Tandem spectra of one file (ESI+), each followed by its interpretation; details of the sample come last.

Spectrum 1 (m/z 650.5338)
{67.054, 0.667}(C5H7+) {69.070, 0.347}(C5H9+) {81.070, 0.902}(C6H9+) {93.070, 0.479}(C7H9+) {95.085, 0.878}(C7H11+) {107.085, 0.350}(C8H11+) {109.101, 0.434}(C8H13+) {121.101, 0.353}(C9H13+) {135.117, 0.314}(C10H15+) {261.221, 0.494}(C18H29O+) {335.257, 0.633}(C21H35O3+) {337.273, 1.000}(C21H37O3+) {597.486, 0.347}(C39H65O4+ (loss of 2 H2O + NH3)) {615.496, 0.511}(C39H67O5+ (loss of H2O + NH3))
Best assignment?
Best ion formula, uncertain: C39H72NO6+. Elutes at 592 s.

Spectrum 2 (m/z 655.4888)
{67.054, 0.029}(C5H7+) {81.070, 0.026}(C6H9+) {95.085, 0.030}(C7H11+) {109.101, 0.031}(C8H13+) {119.085, 0.308}(C9H11+) {120.089, 0.122} {121.092, 0.015} {301.213, 0.027}(C18H30NaO2+) {319.224, 0.087}(C18H32NaO3+) {337.273, 0.028}(C21H37O3+) {375.249, 0.068}(C21H36NaO4+) {383.241, 0.023}(C21H35O6+) {467.372, 0.025}(C28H51O5+) {655.489, 1.000}(precursor)
What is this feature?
Best ion formula, uncertain: C39H68NaO6+. Elutes at 593 s.

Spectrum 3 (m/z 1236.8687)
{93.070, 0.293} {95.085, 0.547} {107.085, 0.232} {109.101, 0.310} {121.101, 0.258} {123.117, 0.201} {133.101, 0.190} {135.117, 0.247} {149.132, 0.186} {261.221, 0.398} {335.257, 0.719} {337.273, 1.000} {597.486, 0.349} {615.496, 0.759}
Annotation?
Small ions: 149.132 C11H17+, 135.117 C10H15+, 133.101 C10H13+, 123.117 C9H15+, 121.101 C9H13+, 109.101 C8H13+, 107.085 C8H11+, 95.085 C7H11+, 93.070 C7H9+. Formula: undetermined. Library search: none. Elutes at 594 s.

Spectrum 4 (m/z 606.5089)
{67.054, 0.575}(C5H7+) {69.070, 0.189}(C5H9+) {81.070, 1.000}(C6H9+) {95.085, 0.958}(C7H11+) {109.101, 0.761}(C8H13+) {121.101, 0.174}(C9H13+) {123.117, 0.545}(C9H15+) {137.132, 0.266}(C10H17+) {147.117, 0.180}(C11H15+) {243.211, 0.181}(C18H27+) {279.231, 0.294}(C18H31O2+) {293.210, 0.266}(C18H29O3+) {293.247, 0.497}(C19H33O2+) {467.385, 0.186}
What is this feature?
Best ion formula, uncertain: C37H68NO5+. A better scan would help confirm this. Confidence 0.72. Elutes at 596 s.

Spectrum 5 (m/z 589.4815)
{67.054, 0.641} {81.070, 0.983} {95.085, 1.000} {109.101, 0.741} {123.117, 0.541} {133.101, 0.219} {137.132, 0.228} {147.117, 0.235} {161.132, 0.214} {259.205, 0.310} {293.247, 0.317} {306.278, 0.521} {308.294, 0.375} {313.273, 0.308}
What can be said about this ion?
Small ions: 161.132 C12H17+, 147.117 C11H15+, 137.132 C10H17+, 133.101 C10H13+, 123.117 C9H15+, 109.101 C8H13+, 95.085 C7H11+, 81.070 C6H9+, 67.054 C5H7+. Formula: undetermined. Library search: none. Elutes at 597 s.

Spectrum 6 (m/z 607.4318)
{67.054, 0.160}(C5H7+) {81.070, 0.296}(C6H9+) {95.085, 0.304}(C7H11+) {109.101, 0.252}(C8H13+) {114.055, 0.173} {123.117, 0.150}(C9H15+) {157.097, 0.138} {163.036, 0.104}(C7H8NaO3+) {194.117, 0.330} {293.246, 0.124}(C19H33O2+) {453.306, 0.294} {467.385, 0.192}(C30H52NaO2+) {481.301, 0.278} {607.431, 1.000}(precursor)
Which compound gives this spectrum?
Best ion formula, uncertain: C37H60NaO5+. Confidence 0.77. Elutes at 597 s.

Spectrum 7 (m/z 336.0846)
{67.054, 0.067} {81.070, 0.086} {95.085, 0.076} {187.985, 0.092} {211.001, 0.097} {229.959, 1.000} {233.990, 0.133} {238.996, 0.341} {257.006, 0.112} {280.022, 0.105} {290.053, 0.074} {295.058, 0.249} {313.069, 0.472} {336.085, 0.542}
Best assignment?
Neutral losses: C4H8 to 280.022. Small ions: 95.085 C7H11+, 81.070 C6H9+, 67.054 C5H7+. Formula: undetermined. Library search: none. Elutes at 598 s.

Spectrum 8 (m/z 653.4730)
{67.054, 0.016}(C5H7+) {69.070, 0.013}(C5H9+) {81.070, 0.021}(C6H9+) {83.085, 0.010}(C6H11+) {95.085, 0.019}(C7H11+) {109.101, 0.015}(C8H13+) {119.085, 0.158}(C9H11+) {121.101, 0.010}(C9H13+) {317.208, 0.208}(C18H30NaO3+) {318.211, 0.022} {337.273, 0.023}(C21H37O3+) {373.234, 0.110}(C21H34NaO4+) {374.238, 0.017} {653.473, 1.000}(precursor)
Identity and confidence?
Best ion formula, uncertain: C39H66NaO6+. Elutes at 598 s.

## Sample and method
Organism or sample type: Alternaria
MS platform: Q Exactive
Material: fungal culture extract
Method: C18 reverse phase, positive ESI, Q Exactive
Time: 3 weeks
Extract: ethyl acetate
Study: Chemical and Genetic Fungal Diversity
